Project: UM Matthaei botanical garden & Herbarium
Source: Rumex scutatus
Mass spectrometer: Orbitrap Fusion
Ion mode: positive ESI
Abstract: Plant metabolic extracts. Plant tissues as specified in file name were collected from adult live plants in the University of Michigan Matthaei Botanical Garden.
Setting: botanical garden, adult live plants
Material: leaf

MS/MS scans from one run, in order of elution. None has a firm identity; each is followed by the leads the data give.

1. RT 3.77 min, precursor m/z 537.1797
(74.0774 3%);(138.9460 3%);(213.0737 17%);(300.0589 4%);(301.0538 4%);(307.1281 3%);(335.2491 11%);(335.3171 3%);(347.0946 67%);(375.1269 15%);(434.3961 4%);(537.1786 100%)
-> Likely formula C20H34O15 ([M+Na]+, ion C20H34NaO15+).
Peak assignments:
  213.0737 C8H14NaO5+
  301.0538 C10H14NaO9+
  347.0946 C12H20NaO10+ (loss of C8H14O5)
  375.1269 C14H24NaO10+ (loss of C6H10O5)
  537.1786 C20H34NaO15+ (precursor)

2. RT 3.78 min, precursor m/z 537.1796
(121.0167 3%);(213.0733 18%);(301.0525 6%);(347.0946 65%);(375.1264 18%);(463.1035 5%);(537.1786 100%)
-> Likely formula C20H34O15 ([M+Na]+, ion C20H34NaO15+).
Peak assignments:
  213.0733 C8H14NaO5+
  301.0525 C10H14NaO9+
  347.0946 C12H20NaO10+ (loss of C8H14O5)
  375.1264 C14H24NaO10+ (loss of C6H10O5)
  537.1786 C20H34NaO15+ (precursor)

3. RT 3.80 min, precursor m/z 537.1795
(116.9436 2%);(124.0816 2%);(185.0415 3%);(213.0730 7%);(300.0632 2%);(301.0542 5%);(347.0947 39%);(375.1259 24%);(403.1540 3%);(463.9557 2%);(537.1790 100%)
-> Likely formula C20H34O15 ([M+Na]+, ion C20H34NaO15+).
Peak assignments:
  185.0415 C6H10NaO5+
  213.0730 C8H14NaO5+
  301.0542 C10H14NaO9+
  347.0947 C12H20NaO10+ (loss of C8H14O5)
  375.1259 C14H24NaO10+ (loss of C6H10O5)
  537.1790 C20H34NaO15+ (precursor)

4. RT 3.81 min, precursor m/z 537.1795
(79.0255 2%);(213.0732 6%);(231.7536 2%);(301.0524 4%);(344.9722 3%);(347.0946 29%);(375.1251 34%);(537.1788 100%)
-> Likely formula C20H34O15 ([M+Na]+, ion C20H34NaO15+).
Peak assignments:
  213.0732 C8H14NaO5+
  301.0524 C10H14NaO9+
  347.0946 C12H20NaO10+ (loss of C8H14O5)
  375.1251 C14H24NaO10+ (loss of C6H10O5)
  537.1788 C20H34NaO15+ (precursor)

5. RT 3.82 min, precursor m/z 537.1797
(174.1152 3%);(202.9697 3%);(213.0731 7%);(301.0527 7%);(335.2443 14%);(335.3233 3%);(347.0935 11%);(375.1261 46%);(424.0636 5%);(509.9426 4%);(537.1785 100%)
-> Best ion formula, uncertain: C20H34NaO15+.
Peak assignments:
  213.0731 C8H14NaO5+
  301.0527 C10H14NaO9+
  347.0935 C12H20NaO10+ (loss of C8H14O5)
  375.1261 C14H24NaO10+ (loss of C6H10O5)
  537.1785 C20H34NaO15+ (precursor)
Ranked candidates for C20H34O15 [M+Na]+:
  CCC(=O)OC(COC(C)=O)COC1OC(COC2OC(CO)C(O)C(O)C2O)C(O)C(O)C1O, p=0.10
  none of these, p=0.90

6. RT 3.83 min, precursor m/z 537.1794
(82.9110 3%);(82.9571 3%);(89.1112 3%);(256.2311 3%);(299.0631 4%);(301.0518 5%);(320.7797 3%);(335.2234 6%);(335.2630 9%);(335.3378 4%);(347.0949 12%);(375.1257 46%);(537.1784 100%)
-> Best ion formula, uncertain: C20H34NaO15+.
Peak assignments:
  301.0518 C10H14NaO9+
  347.0949 C12H20NaO10+ (loss of C8H14O5)
  375.1257 C14H24NaO10+ (loss of C6H10O5)
  537.1784 C20H34NaO15+ (precursor)

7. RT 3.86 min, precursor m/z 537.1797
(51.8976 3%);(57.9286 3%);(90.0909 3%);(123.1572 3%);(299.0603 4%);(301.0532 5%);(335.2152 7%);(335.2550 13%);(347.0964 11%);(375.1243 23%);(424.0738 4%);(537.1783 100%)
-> Best ion formula, uncertain: C20H34NaO15+. This scan alone may not settle the call.

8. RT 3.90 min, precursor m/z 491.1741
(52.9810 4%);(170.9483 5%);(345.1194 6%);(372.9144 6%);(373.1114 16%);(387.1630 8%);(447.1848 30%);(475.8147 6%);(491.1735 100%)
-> Best ion formula, uncertain: C19H32NaO13+.
Peak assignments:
  345.1194 C15H21O9+ (loss of C4H11NaO4)
  387.1630 C16H28NaO9+ (loss of C3H4O4)
  447.1848 C18H32NaO11+ (loss of CO2)
  491.1735 C19H32NaO13+ (precursor)
